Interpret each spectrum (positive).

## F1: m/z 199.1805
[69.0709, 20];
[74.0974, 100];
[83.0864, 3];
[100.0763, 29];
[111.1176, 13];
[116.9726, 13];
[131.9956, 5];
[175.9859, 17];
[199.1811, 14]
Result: Low-mass fragments fit 111.1176 C8H15+, 74.0974 C4H12N+, 69.0709 C5H9+. No formula scored well. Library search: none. Retention 7.9 min.

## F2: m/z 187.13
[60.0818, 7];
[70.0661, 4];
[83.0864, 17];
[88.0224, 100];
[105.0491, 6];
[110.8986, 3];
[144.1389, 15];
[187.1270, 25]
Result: No formula scored well. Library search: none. Retention 8.1 min.

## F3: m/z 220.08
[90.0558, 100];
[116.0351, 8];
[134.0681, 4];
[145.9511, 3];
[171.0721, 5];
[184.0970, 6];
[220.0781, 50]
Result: Low-mass fragments fit 90.0558 C3H8NO2+. No formula scored well. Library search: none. Retention 7.7 min.

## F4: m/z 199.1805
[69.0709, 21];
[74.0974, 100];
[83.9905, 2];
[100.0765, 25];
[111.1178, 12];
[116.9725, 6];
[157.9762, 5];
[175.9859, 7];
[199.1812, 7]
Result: Low-mass fragments fit 111.1178 C8H15+, 74.0974 C4H12N+, 69.0709 C5H9+. No formula scored well. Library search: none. Retention 8.0 min.

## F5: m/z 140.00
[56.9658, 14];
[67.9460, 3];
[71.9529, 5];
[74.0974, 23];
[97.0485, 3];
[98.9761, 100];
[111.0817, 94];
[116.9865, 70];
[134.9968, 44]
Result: Likely inorganic or metal-containing ion. A better scan would help confirm this. Confidence 0.68. Retention 7.6 min.

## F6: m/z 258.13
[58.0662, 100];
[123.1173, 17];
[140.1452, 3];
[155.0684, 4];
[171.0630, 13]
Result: Low-mass fragments fit 58.0662 C3H8N+. No formula scored well. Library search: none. Retention 8.1 min.

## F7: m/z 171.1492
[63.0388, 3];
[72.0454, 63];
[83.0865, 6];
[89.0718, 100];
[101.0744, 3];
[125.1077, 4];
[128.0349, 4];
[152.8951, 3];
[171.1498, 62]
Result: Low-mass fragments fit 89.0718 C3H9N2O+, 83.0865 C6H11+, 72.0454 C3H6NO+. No formula scored well. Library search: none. Retention 8.0 min.

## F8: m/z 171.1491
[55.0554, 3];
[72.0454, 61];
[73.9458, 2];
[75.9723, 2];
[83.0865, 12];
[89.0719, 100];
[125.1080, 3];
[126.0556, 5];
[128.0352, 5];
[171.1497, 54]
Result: Low-mass fragments fit 89.0719 C3H9N2O+, 83.0865 C6H11+, 72.0454 C3H6NO+. No formula scored well. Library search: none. Retention 7.7 min.

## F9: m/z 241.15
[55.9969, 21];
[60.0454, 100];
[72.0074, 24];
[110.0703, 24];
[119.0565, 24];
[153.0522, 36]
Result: Low-mass fragments fit 60.0454 C2H6NO+. No formula scored well. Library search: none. Retention 7.6 min.

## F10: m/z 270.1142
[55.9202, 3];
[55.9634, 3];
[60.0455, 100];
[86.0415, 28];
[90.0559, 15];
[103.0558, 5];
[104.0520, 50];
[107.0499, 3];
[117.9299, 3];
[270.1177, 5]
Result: Low-mass fragments fit 103.0558 C8H7+, 90.0559 C3H8NO2+, 60.0455 C2H6NO+. No formula scored well. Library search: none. Retention 8.2 min.

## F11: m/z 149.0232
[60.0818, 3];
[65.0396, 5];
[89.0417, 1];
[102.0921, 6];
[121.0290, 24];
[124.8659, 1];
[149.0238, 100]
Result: Low-mass fragments fit 65.0396 C5H5+. No formula scored well. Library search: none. Retention 8.2 min.

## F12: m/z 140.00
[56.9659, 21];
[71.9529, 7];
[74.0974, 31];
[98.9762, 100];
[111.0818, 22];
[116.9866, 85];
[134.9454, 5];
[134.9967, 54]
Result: Likely inorganic or metal-containing ion. Confidence 0.80. Retention 7.8 min.

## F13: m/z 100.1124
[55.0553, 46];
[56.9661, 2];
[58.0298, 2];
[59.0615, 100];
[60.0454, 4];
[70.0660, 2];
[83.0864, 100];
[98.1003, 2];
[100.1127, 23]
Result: Low-mass fragments fit 83.0864 C6H11+, 55.0553 C4H7+. No formula scored well. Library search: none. Retention 8.1 min.

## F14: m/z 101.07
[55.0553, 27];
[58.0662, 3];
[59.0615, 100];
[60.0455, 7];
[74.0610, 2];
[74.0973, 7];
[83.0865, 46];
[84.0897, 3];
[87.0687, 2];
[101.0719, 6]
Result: Low-mass fragments fit 59.0615 C2H7N2+. No formula scored well. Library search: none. Retention 8.1 min.

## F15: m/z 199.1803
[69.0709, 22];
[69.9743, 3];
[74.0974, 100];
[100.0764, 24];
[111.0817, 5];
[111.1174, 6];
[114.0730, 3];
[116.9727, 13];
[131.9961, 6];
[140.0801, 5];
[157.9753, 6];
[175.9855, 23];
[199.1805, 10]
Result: Low-mass fragments fit 111.1174 C8H15+, 74.0974 C4H12N+, 69.0709 C5H9+. No formula scored well. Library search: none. Retention 7.7 min.

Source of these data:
Organism or sample type: Nocardioides_sp
MS platform: Q Exactive
Preparation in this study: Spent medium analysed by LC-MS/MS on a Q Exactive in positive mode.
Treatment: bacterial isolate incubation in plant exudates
Method: Q Exactive, positive mode, LC-MS/MS
Strain: URHA0020
Material: spent medium
Data set: Avena isolates exudates uptake
MassIVE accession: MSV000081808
